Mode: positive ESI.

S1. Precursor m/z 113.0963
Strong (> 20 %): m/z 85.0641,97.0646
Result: Best ion formula, uncertain: C7H13O+. May be an in-source fragment. Confidence 0.81. It comes off at 1.0 min.
Fragment ions: 97.0646 C6H9O+ (CH4 lost); 85.0641 C5H9O+ (C2H4 lost)

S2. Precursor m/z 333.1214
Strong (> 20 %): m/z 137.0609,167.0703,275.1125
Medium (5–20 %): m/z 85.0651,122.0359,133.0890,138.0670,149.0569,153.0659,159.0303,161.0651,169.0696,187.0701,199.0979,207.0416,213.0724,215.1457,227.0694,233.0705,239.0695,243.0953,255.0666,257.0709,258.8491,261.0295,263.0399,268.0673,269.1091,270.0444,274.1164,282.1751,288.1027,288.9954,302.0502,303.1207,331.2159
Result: By mass alone: 153.0659 C7H9N2O2+, 85.0651 C5H9O+. No formula scored well. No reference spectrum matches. It comes off at 1.7 min.

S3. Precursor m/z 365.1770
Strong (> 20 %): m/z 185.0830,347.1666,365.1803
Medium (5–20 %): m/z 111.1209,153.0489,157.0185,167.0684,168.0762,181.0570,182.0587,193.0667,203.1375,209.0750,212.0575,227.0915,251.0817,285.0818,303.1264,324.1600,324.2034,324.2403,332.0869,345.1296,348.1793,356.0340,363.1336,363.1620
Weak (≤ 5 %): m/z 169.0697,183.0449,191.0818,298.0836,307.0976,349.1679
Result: Precursor loses H2O to 347.1666. By mass alone: 168.0762 C7H10N3O2+. No formula scored well. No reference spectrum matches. It comes off at 1.8 min.

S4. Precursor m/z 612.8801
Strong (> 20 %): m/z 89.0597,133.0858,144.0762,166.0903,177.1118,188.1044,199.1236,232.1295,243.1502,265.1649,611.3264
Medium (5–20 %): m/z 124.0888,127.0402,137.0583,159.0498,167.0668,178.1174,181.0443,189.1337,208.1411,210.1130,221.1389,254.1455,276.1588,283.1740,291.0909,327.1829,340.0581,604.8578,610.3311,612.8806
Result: By mass alone: 144.0762 C5H10N3O2+, 133.0858 C6H13O3+, 89.0597 C4H9O2+. Often a marker: 133.0858 (polyethylene glycol unit), 89.0597 (polyethylene glycol unit); isomers are possible. No formula scored well. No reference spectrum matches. It comes off at 3.5 min.

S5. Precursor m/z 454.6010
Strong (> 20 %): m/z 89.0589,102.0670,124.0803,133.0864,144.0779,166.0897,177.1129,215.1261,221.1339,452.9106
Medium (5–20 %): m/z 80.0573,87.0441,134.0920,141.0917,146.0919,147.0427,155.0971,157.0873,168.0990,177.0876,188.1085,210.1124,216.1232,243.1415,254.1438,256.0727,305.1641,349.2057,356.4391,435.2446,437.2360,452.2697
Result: By mass alone: 146.0919 C5H12N3O2+, 133.0864 C6H13O3+, 89.0589 C4H9O2+, 87.0441 C4H7O2+. Often a marker: 133.0864 (polyethylene glycol unit), 89.0589 (polyethylene glycol unit); isomers are possible. No formula scored well. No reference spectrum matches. It comes off at 3.6 min.

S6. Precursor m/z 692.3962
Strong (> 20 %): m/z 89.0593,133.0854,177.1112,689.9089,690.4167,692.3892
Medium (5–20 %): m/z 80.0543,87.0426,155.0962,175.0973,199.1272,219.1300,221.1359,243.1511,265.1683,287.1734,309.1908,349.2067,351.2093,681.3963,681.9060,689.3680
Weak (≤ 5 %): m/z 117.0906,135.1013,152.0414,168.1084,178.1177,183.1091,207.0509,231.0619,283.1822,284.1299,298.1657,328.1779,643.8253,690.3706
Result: By mass alone: 135.1013 C6H15O3+, 89.0593 C4H9O2+. Often a marker: 89.0593 (polyethylene glycol unit); isomers are possible. No formula scored well. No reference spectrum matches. It comes off at 3.6 min.

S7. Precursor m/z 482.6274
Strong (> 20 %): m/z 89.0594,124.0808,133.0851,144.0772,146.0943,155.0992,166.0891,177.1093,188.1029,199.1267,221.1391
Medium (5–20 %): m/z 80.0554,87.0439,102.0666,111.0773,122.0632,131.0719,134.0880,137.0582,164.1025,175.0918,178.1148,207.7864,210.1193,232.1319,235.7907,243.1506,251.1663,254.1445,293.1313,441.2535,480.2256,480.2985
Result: By mass alone: 89.0594 C4H9O2+, 87.0439 C4H7O2+. Often a marker: 89.0594 (polyethylene glycol unit); isomers are possible. No formula scored well. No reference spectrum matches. It comes off at 3.6 min.

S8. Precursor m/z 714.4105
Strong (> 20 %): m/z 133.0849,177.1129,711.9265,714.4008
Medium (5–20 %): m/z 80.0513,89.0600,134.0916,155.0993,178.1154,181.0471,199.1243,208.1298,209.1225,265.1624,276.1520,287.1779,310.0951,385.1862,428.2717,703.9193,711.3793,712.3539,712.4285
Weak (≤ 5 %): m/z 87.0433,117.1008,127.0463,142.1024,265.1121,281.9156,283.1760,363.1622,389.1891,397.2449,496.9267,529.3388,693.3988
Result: By mass alone: 89.0600 C4H9O2+, 87.0433 C4H7O2+. Often a marker: 89.0600 (polyethylene glycol unit); isomers are possible. No formula scored well. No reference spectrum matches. It comes off at 3.6 min.

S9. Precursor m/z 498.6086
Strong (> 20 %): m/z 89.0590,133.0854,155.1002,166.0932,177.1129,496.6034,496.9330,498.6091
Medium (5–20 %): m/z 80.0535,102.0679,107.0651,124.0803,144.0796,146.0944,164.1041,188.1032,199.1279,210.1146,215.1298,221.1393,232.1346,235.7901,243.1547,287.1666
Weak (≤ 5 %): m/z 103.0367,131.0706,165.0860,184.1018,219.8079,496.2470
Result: By mass alone: 131.0706 C6H11O3+, 89.0590 C4H9O2+. Often a marker: 89.0590 (polyethylene glycol unit); isomers are possible. No formula scored well. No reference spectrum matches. It comes off at 3.6 min.

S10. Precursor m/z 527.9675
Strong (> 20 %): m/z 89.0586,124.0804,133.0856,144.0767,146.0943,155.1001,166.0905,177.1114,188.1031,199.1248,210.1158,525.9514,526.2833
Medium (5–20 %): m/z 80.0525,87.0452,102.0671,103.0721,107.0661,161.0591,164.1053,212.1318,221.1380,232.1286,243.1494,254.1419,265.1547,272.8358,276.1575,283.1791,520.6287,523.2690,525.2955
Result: By mass alone: 144.0767 C5H10N3O2+, 133.0856 C6H13O3+. Often a marker: 133.0856 (polyethylene glycol unit); isomers are possible. No formula scored well. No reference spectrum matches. It comes off at 3.7 min.

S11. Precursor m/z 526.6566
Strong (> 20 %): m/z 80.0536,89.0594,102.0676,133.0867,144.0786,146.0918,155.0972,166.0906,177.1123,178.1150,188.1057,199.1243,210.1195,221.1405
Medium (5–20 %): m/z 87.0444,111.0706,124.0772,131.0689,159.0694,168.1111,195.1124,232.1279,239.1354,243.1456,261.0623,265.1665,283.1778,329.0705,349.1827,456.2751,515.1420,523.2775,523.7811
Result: By mass alone: 146.0918 C5H12N3O2+, 89.0594 C4H9O2+, 87.0444 C4H7O2+. Often a marker: 89.0594 (polyethylene glycol unit); isomers are possible. No formula scored well. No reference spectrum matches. It comes off at 3.7 min.

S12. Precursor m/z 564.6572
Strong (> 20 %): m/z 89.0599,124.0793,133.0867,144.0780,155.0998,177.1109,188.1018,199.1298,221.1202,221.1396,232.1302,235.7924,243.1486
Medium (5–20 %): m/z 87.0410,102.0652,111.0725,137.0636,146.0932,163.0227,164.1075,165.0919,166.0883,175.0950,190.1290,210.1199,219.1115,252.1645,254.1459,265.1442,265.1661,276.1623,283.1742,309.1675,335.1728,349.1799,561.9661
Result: By mass alone: 164.1075 C10H14NO+, 89.0599 C4H9O2+. Often a marker: 89.0599 (polyethylene glycol unit); isomers are possible. No formula scored well. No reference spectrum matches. It comes off at 3.7 min.

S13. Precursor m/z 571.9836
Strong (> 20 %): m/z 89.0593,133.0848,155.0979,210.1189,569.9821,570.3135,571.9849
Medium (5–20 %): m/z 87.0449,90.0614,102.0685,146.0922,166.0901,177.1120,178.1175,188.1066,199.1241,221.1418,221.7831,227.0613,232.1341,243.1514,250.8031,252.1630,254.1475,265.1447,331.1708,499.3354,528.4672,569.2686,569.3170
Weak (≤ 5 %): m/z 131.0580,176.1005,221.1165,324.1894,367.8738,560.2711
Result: By mass alone: 146.0922 C5H12N3O2+, 89.0593 C4H9O2+. Often a marker: 89.0593 (polyethylene glycol unit); isomers are possible. No formula scored well. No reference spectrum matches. It comes off at 3.8 min.

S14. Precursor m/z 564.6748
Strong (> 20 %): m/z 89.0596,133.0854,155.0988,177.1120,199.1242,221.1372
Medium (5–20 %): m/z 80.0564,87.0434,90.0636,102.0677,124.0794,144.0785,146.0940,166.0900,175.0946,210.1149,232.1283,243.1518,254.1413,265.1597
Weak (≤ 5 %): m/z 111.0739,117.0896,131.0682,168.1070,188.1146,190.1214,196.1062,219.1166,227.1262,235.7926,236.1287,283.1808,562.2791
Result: By mass alone: 89.0596 C4H9O2+, 87.0434 C4H7O2+. Often a marker: 89.0596 (polyethylene glycol unit); isomers are possible. No formula scored well. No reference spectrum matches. It comes off at 3.8 min.

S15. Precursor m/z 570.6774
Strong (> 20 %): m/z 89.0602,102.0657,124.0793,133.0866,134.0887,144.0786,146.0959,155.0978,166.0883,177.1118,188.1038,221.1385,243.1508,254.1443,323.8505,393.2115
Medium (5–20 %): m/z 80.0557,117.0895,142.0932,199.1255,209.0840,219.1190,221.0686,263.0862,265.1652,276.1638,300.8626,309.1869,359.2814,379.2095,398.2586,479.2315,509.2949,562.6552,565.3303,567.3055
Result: By mass alone: 146.0959 C10H12N+, 102.0657 C3H8N3O+, 89.0602 C4H9O2+. Often a marker: 89.0602 (polyethylene glycol unit); isomers are possible. No formula scored well. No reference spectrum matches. It comes off at 3.8 min.

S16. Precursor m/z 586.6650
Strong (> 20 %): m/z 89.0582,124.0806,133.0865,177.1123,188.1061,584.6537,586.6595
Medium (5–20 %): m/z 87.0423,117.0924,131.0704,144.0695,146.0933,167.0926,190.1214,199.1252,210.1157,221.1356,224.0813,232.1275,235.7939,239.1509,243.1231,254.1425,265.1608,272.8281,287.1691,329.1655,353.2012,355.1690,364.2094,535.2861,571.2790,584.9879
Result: By mass alone: 167.0926 C7H11N4O+, 133.0865 C6H13O3+, 131.0704 C6H11O3+. Often a marker: 133.0865 (polyethylene glycol unit); isomers are possible. No formula scored well. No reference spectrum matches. It comes off at 3.8 min.
